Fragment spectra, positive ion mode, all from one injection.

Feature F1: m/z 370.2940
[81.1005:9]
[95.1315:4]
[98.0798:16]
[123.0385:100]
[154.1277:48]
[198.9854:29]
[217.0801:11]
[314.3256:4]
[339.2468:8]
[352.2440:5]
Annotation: Ion formula probably C21H40NO4+. This scan alone may not settle the call. Some main peaks are unassigned, so the spectrum may be mixed. Eluted at 134 s.

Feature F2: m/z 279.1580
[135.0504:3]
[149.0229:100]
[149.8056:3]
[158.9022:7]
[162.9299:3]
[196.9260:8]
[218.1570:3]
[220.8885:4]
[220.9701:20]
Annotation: Likely formula C16H22O4 ([M+H]+, ion C16H23O4+). Class: Benzene and substituted derivatives. Estimated probability 0.95. Eluted at 95 s.
Candidates for C16H22O4 [M+H]+, with the chance of each: Dibutyl phthalate, CCCCOC(=O)c1ccccc1C(=O)OCCCC: 0.30; Diisobutyl phthalate, CC(C)COC(=O)c1ccccc1C(=O)OCC(C)C: 0.11; MEHP, CCCCC(CC)COC(=O)c1ccccc1C(=O)O: 0.08; Octyl hydrogen phthalate, CCCCCCCCOC(=O)c1ccccc1C(=O)O: 0.05; something else: 0.46
Peaks: m/z 149.0229 C8H5O3+

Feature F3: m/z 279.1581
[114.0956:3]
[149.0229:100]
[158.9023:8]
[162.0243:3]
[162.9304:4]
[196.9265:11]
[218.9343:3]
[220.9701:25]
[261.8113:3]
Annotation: Likely formula C16H22O4 ([M+H]+, ion C16H23O4+). Class: Benzene and substituted derivatives. Estimated probability 0.94. Eluted at 119 s.
Candidates for C16H22O4 [M+H]+, with the chance of each: Dibutyl phthalate, CCCCOC(=O)c1ccccc1C(=O)OCCCC: 0.30; Diisobutyl phthalate, CC(C)COC(=O)c1ccccc1C(=O)OCC(C)C: 0.11; MEHP, CCCCC(CC)COC(=O)c1ccccc1C(=O)O: 0.08; Octyl hydrogen phthalate, CCCCCCCCOC(=O)c1ccccc1C(=O)O: 0.05; something else: 0.46
Peaks: m/z 149.0229 C8H5O3+

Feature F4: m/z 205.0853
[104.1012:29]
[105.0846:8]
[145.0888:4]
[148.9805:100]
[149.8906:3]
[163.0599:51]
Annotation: Ion formula probably C12H13O3+. This scan alone may not settle the call. Some main peaks are unassigned, so the spectrum may be mixed. Eluted at 85 s.

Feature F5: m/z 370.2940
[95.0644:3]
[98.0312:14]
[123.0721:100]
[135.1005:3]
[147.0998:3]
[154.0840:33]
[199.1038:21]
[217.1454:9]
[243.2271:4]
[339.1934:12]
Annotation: Ion formula probably C21H40NO4+. This scan alone may not settle the call. Some main peaks are unassigned, so the spectrum may be mixed. Eluted at 123 s.

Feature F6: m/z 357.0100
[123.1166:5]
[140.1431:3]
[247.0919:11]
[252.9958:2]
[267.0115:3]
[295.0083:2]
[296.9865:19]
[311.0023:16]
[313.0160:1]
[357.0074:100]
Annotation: Fragments with one fitting formula: 140.1431 C9H18N+, 123.1166 C9H15+. Eluted at 135 s.

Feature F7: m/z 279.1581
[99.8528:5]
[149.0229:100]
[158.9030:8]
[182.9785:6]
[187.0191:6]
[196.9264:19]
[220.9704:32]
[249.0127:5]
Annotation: Likely formula C16H22O4 ([M+H]+, ion C16H23O4+). Class: Benzene and substituted derivatives. Estimated probability 0.94. Eluted at 20 s.
Candidates for C16H22O4 [M+H]+, with the chance of each: Dibutyl phthalate, CCCCOC(=O)c1ccccc1C(=O)OCCCC: 0.30; Diisobutyl phthalate, CC(C)COC(=O)c1ccccc1C(=O)OCC(C)C: 0.11; MEHP, CCCCC(CC)COC(=O)c1ccccc1C(=O)O: 0.08; Octyl hydrogen phthalate, CCCCCCCCOC(=O)c1ccccc1C(=O)O: 0.05; something else: 0.46
Peaks: m/z 149.0229 C8H5O3+

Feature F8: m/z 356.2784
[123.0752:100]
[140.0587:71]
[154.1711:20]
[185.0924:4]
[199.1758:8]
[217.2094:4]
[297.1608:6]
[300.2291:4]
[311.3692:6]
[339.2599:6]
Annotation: Ion formula probably C20H38NO4+. This scan alone may not settle the call. Some main peaks are unassigned, so the spectrum may be mixed. Eluted at 41 s.

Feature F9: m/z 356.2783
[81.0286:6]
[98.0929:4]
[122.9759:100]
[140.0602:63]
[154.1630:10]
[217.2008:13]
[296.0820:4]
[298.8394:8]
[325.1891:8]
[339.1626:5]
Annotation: Ion formula probably C20H38NO4+. This scan alone may not settle the call. Some main peaks are unassigned, so the spectrum may be mixed. Eluted at 65 s.

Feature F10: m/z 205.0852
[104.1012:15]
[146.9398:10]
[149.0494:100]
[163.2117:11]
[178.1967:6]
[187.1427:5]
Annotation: Reads as siloxane background ion. Estimated probability 0.95. Eluted at 109 s.

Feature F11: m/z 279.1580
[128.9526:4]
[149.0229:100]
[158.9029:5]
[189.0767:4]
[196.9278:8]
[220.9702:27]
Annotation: Likely formula C16H22O4 ([M+H]+, ion C16H23O4+). Class: Benzene and substituted derivatives. Estimated probability 0.95. Eluted at 59 s.
Candidates for C16H22O4 [M+H]+, with the chance of each: Dibutyl phthalate, CCCCOC(=O)c1ccccc1C(=O)OCCCC: 0.30; Diisobutyl phthalate, CC(C)COC(=O)c1ccccc1C(=O)OCC(C)C: 0.11; MEHP, CCCCC(CC)COC(=O)c1ccccc1C(=O)O: 0.08; Octyl hydrogen phthalate, CCCCCCCCOC(=O)c1ccccc1C(=O)O: 0.05; something else: 0.46
Peaks: m/z 149.0229 C8H5O3+

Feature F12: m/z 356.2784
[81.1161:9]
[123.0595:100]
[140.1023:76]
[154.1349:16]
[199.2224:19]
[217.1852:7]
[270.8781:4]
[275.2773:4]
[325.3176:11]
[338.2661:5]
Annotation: Ion formula probably C20H38NO4+. This scan alone may not settle the call. Some main peaks are unassigned, so the spectrum may be mixed. Eluted at 89 s.

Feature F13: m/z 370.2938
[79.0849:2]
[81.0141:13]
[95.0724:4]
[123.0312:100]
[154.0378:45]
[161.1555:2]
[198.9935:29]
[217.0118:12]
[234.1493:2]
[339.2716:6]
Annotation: Ion formula probably C21H40NO4+. This scan alone may not settle the call. Estimated probability 0.70. Eluted at 87 s.
Peaks: m/z 123.0312 C6H5NO2+•

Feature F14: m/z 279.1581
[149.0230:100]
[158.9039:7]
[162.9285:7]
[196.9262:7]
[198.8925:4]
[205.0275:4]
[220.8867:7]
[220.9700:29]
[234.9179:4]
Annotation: Likely formula C16H22O4 ([M+H]+, ion C16H23O4+). Estimated probability 0.94. Eluted at 83 s.
Candidates for C16H22O4 [M+H]+, with the chance of each: Dibutyl phthalate, CCCCOC(=O)c1ccccc1C(=O)OCCCC: 0.30; Diisobutyl phthalate, CC(C)COC(=O)c1ccccc1C(=O)OCC(C)C: 0.11; MEHP, CCCCC(CC)COC(=O)c1ccccc1C(=O)O: 0.08; Octyl hydrogen phthalate, CCCCCCCCOC(=O)c1ccccc1C(=O)O: 0.05; something else: 0.46
Peaks: m/z 149.0230 C8H5O3+

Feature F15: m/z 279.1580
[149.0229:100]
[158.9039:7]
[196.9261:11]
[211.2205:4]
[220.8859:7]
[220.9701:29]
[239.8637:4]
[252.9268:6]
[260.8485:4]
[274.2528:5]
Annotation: Likely formula C16H22O4 ([M+H]+, ion C16H23O4+). Class: Benzene and substituted derivatives. This scan alone may not settle the call. Estimated probability 0.72. Eluted at 36 s.
Candidates for C16H22O4 [M+H]+, with the chance of each: Dibutyl phthalate, CCCCOC(=O)c1ccccc1C(=O)OCCCC: 0.25; Diisobutyl phthalate, CC(C)COC(=O)c1ccccc1C(=O)OCC(C)C: 0.07; Octyl hydrogen phthalate, CCCCCCCCOC(=O)c1ccccc1C(=O)O: 0.05; something else: 0.63
Peaks: m/z 149.0229 C8H5O3+

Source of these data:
Sample origin: Homo sapiens
Acquired on: LTQ Velos ETD
Material: blood plasma
Clinical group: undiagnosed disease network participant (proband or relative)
Method: LC-MS/MS lipidomics, positive mode
Dataset: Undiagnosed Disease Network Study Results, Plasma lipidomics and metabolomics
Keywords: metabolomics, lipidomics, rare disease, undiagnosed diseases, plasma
